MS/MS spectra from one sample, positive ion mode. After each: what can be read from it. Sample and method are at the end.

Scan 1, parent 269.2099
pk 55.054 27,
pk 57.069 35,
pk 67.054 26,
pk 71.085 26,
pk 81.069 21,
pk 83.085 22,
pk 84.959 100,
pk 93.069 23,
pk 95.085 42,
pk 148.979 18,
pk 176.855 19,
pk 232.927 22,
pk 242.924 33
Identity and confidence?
Best ion formula, uncertain: C16H29O3+. (p = 0.68). Retention 20.3 min.
Annotated peaks: 55.054 = C4H7+ | 57.069 = C4H9+ | 67.054 = C5H7+ | 71.085 = C5H11+ | 81.069 = C6H9+ | 83.085 = C6H11+ | 93.069 = C7H9+ | 95.085 = C7H11+

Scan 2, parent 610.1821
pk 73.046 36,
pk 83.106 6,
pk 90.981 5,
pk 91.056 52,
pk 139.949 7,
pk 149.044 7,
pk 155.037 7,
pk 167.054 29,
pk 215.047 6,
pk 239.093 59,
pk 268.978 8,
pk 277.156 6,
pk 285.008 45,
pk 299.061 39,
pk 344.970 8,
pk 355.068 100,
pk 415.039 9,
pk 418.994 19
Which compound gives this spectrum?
Likely siloxane background ion. (p = 0.95). Retention 20.4 min.

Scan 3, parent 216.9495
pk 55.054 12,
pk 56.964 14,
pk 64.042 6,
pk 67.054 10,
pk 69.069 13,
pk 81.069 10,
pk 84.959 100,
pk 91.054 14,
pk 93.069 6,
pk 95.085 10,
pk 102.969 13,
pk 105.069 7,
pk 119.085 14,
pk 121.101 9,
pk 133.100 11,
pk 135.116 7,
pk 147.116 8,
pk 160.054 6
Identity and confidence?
No confident match or formula. Retention 20.4 min.

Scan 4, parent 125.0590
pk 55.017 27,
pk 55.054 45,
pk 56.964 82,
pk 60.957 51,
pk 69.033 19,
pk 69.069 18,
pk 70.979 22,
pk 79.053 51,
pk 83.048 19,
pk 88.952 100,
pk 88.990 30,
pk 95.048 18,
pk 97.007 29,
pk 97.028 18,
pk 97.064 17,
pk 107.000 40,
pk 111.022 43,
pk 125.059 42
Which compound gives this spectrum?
Best ion formula, uncertain: C7H9O2+. This spectrum alone may not be enough to confirm it. Much of the strong signal is not assigned to this ion. Retention 20.3 min.

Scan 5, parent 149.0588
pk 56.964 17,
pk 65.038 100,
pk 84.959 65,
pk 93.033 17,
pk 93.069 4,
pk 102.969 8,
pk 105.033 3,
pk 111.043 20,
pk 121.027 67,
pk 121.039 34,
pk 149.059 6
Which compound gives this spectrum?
Best ion formula, uncertain: C9H9O2+. (p = 0.52). Retention 20.3 min.
Possible structures for C9H10O3 [M+H-H2O]+ (probability): 13% 4-ethoxybenzoic acid, CCOc1ccc(C(=O)O)cc1 | 5% Ethyl salicylate, CCOC(=O)c1ccccc1O | 4% 2-Ethoxybenzoic acid, CCOc1ccccc1C(=O)O | 78% none of these
Annotated peaks: 65.038 = C5H5+ | 93.033 = C6H5O+ | 93.069 = C7H9+ | 111.043 = C6H7O2+ | 121.027 = C7H5O2+ | 149.059 = precursor

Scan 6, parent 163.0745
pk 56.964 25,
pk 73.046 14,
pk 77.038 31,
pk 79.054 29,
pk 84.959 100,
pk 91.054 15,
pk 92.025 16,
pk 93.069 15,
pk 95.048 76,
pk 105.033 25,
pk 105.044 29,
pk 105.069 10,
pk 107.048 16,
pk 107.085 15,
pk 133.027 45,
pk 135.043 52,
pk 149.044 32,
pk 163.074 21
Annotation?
Composition C10H11O2+; not identified further. (p = 1.00). Retention 20.3 min.
Possible structures (probability): 8% Allyl benzoate, C=CCOC(=O)c1ccccc1 as [M+H]+ | 6% Ethyl 2-methoxybenzoate, CCOC(=O)c1ccccc1OC as [M+H-H2O]+ | 86% none of these
Annotated peaks: 77.038 = C6H5+ | 79.054 = C6H7+ | 91.054 = C7H7+ | 92.025 = C6H4O+• | 93.069 = C7H9+ | 95.048 = C6H7O+ | 105.033 = C7H5O+ | 105.069 = C8H9+ | 107.048 = C7H7O+ | 107.085 = C8H11+ | 133.027 = C8H5O2+ | 135.043 = C8H7O2+ | 163.074 = precursor

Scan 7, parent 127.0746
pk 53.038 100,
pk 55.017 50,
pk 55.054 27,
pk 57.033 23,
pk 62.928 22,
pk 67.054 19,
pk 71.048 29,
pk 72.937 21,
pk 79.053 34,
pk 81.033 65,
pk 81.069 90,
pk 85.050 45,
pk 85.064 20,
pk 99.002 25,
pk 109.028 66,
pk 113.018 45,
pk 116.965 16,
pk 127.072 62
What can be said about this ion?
Likely formula C7H10O2 ([M+H]+, ion C7H11O2+). (p = 0.82). Retention 20.3 min.
Annotated peaks: 53.038 = C4H5+ | 55.017 = C3H3O+ | 55.054 = C4H7+ | 57.033 = C3H5O+ | 67.054 = C5H7+ | 71.048 = C4H7O+ | 79.053 = C6H7+ | 81.033 = C5H5O+ | 81.069 = C6H9+ | 85.064 = C5H9O+

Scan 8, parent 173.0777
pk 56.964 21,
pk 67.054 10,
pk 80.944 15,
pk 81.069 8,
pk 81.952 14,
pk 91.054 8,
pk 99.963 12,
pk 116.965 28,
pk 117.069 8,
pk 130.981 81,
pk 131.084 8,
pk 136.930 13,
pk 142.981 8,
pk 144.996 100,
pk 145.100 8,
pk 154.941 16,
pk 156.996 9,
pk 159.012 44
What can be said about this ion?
Not annotated. Retention 20.2 min.

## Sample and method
Acquired on: Orbitrap Fusion Lumos
Study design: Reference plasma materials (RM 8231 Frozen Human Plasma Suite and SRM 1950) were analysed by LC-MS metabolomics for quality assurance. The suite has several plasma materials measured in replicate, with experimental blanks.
Run type: blank
Method: C18 HSS T3, positive mode
Data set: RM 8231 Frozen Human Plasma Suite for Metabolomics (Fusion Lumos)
